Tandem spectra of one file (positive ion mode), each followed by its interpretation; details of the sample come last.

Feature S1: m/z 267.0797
**Dominant, 30-100%** 221.075 [C11H13N2OS+ (CH2O2 lost)] 267.080 [C12H15N2O3S+ precursor]
**Intermediate, 10-30%** 225.070 [C10H13N2O2S+ (C2H2O lost)]
**Minor, 0-10%** 81.071 99.045 133.102 [C10H13+] 137.096 175.088 [C10H11N2O+ (C2H4O2S lost)] 203.107 203.144 231.138 249.070 [C12H13N2O2S+ (H2O lost)] 249.113 249.149
Result: Tentative composition C12H15N2O3S+. Retention 10.6 min.

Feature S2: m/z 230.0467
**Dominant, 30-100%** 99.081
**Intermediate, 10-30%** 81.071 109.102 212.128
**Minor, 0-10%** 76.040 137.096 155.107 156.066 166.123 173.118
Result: Low-mass fragments fit 99.081 C6H11O+. Formula: undetermined. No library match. Retention 10.6 min.

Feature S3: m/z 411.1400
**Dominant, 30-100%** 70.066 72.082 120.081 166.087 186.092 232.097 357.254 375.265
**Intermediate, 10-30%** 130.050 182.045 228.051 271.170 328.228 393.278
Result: Low-mass fragments fit 130.050 C5H8NO3+, 120.081 C8H10N+, 72.082 C4H10N+, 70.066 C4H8N+. Commonly read as 120.081 (phenylalanine immonium), 70.066 (proline immonium), though other structures fit. Formula: undetermined. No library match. Retention 10.3 min.

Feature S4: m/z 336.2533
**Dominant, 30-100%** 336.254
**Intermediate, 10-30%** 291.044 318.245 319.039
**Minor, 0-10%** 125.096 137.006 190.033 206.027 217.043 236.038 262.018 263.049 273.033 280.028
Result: Tentative composition C20H34NO3+. Retention 10.6 min.

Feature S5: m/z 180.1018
**Dominant, 30-100%** 180.102 [C10H14NO2+ precursor]
**Intermediate, 10-30%** 121.102 [C9H13+ (CHNO2 lost)] 134.097 [C9H12N+ (CH2O2 lost)]
**Minor, 0-10%** 93.071 [C7H9+ (C3H5NO2 lost)] 107.086 [C8H11+ (C2H3NO2 lost)] 119.086 [C9H11+ (CH3NO2 lost)] 123.081 [C8H11O+ (C2H3NO lost)] 135.081 [C9H11O+ (CH3NO lost)] 136.076 [C8H10NO+ (C2H4O lost)] 152.107 [C9H14NO+ (CO lost)] 153.055 163.076 [C10H11O2+ (NH3 lost)] 163.112 171.065
Result: Ion C10H14NO2+, likely [M+H]+ of C10H13NO2; structure open. Retention 10.4 min.

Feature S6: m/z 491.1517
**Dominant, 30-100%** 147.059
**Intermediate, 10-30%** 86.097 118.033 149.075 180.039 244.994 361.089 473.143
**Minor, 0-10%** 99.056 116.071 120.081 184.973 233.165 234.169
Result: Losses from the precursor: H2O to 473.143. Low-mass fragments fit 116.071 C5H10NO2+, 86.097 C5H12N+. Tentative formulas, best first: C20H31N2O8S2+ (score 0.12, explains 96%). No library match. Retention 10.4 min.

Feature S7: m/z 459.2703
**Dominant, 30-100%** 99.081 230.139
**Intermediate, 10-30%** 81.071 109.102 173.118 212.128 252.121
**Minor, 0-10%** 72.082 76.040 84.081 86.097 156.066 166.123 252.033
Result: Possibly a dimer of the ion at 230.139. Low-mass fragments fit 109.102 C8H13+, 99.081 C6H11O+, 84.081 C5H10N+, 81.071 C6H9+. Tentative formulas, best first: C22H39N2O8+ (score 0.37, explains 100%). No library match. Retention 10.6 min.

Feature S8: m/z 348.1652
**Dominant, 30-100%** 99.081 [C6H11O+] 169.086 [C9H13O3+] 172.134 [C9H18NO2+]
**Intermediate, 10-30%** 81.071 [C6H9+] 86.097 [C5H12N+] 109.065 [C7H9O+] 109.102 [C8H13+] 122.082 [C4H12NO3+] 158.045 [C6H8NO4+]
**Minor, 0-10%** 70.066 [C4H8N+] 84.081 [C5H10N+] 107.086 [C8H11+] 116.071 [C5H10NO2+] 121.102 [C9H13+]
Result: Tentative composition C15H26NO8+. Retention 10.1 min.

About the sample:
Species: Mus musculus
Mass spectrometer: Q-Exactive
Preparation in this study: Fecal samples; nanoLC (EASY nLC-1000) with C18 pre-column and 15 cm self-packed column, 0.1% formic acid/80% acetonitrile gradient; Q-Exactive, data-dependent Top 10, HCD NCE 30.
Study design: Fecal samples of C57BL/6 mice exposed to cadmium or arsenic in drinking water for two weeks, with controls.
Material: feces
Strain: C57BL/6
Time: 2 weeks exposure
Method: nanoLC Q-Exactive positive DDA
Medium: drinking water
Study: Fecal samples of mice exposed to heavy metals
